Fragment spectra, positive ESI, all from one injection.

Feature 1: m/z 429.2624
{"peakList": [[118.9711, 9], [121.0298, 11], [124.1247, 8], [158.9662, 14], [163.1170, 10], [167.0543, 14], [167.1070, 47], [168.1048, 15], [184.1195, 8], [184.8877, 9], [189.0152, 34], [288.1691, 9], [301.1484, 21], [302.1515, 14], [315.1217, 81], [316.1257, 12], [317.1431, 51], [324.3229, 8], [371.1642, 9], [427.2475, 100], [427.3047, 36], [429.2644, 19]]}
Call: C24H38NaO5+; most likely C24H38O5 as [M+Na]+. No structure assigned. It comes off at 7.0 min.

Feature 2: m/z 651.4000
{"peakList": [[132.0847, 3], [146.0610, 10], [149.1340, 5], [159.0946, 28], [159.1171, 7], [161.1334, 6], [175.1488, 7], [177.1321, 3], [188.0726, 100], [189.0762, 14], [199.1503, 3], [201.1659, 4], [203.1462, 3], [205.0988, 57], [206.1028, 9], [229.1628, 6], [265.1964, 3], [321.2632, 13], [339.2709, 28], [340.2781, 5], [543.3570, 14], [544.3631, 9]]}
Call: Fragments with one fitting formula: 149.1340 C11H17+. Formula: undetermined. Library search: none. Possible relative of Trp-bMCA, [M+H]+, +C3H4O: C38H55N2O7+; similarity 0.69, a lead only. It comes off at 6.5 min.

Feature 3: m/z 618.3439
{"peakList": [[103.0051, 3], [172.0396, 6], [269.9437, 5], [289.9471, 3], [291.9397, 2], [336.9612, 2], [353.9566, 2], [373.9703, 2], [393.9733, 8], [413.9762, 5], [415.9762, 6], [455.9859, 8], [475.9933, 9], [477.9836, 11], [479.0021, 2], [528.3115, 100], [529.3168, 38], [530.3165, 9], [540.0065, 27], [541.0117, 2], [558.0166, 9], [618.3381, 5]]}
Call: Ion formula probably C26H48N7O10+. This spectrum alone may not be enough to confirm it. Confidence 0.58. It comes off at 6.4 min.
Fragment ions: m/z 172.0396 C10H6NO2+

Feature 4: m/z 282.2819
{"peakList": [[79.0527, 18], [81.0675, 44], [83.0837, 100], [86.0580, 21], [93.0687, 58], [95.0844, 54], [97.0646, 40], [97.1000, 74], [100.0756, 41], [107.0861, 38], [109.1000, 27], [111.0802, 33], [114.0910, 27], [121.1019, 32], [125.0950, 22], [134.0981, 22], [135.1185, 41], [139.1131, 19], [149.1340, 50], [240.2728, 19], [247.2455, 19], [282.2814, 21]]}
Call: The ion is C18H36NO+. Class: Fatty Acyls. Confidence 1.00. It comes off at 7.0 min.
Fragment ions: m/z 93.0687 C7H9+ | m/z 95.0844 C7H11+ | m/z 97.0646 C6H9O+ | m/z 97.1000 C7H13+ | m/z 100.0756 C5H10NO+ | m/z 107.0861 C8H11+ | m/z 111.0802 C7H11O+ | m/z 114.0910 C6H12NO+ | m/z 121.1019 C9H13+ | m/z 135.1185 C10H15+ | m/z 139.1131 C9H15O+ | m/z 149.1340 C11H17+ | m/z 247.2455 C18H31+ | m/z 282.2814 C18H36NO+ precursor

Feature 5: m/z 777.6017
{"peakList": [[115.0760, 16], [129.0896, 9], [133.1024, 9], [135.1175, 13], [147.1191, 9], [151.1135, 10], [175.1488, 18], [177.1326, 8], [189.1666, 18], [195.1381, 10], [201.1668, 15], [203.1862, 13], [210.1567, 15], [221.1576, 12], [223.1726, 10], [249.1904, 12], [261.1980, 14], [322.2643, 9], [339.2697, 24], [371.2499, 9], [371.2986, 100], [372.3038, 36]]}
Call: Ion formula probably C50H81O6+. Confidence 0.80. It comes off at 6.3 min.
Fragment ions: m/z 115.0760 C6H11O2+ | m/z 133.1024 C10H13+ | m/z 135.1175 C10H15+ | m/z 147.1191 C11H15+ | m/z 151.1135 C10H15O+ | m/z 175.1488 C13H19+ | m/z 189.1666 C14H21+ | m/z 195.1381 C12H19O2+ | m/z 201.1668 C15H21+ | m/z 223.1726 C14H23O2+ | m/z 371.2986 C25H39O2+

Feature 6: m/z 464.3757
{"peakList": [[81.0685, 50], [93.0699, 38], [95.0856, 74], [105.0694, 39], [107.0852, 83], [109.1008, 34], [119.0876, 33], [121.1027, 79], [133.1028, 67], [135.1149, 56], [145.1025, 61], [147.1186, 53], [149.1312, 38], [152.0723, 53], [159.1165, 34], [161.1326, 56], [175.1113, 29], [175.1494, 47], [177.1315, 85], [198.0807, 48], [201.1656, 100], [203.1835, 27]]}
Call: Ion formula probably C28H50NO4+. Confidence 0.54. It comes off at 6.5 min.
Fragment ions: m/z 93.0699 C7H9+ | m/z 95.0856 C7H11+ | m/z 105.0694 C8H9+ | m/z 107.0852 C8H11+ | m/z 109.1008 C8H13+ | m/z 119.0876 C9H11+ | m/z 121.1027 C9H13+ | m/z 133.1028 C10H13+ | m/z 145.1025 C11H13+ | m/z 147.1186 C11H15+ | m/z 152.0723 C8H10NO2+ | m/z 159.1165 C12H15+ | m/z 161.1326 C12H17+ | m/z 175.1113 C12H15O+ | m/z 175.1494 C13H19+ | m/z 201.1656 C15H21+

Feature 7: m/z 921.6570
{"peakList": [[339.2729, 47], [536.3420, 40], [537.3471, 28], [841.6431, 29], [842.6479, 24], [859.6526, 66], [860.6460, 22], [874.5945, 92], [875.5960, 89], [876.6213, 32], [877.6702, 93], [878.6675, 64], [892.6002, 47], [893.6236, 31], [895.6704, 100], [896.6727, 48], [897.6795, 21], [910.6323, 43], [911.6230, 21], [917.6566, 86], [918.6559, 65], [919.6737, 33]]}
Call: Precursor loses C2H4 to 893.6236, CO2 to 877.6702. Formula: undetermined. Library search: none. It comes off at 6.5 min.

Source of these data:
Mass spectrometer: maXis
Material: synthetic conjugated bile acid mixture (bile acids CA, CDCA, DCA, HDCA, UDCA, muricholic acids with amino acids)
Run type: standard
Method: maXis Q-ToF LC-MS/MS
Dataset: Synthetic Conjugated Bile Acid Mixtures qtof
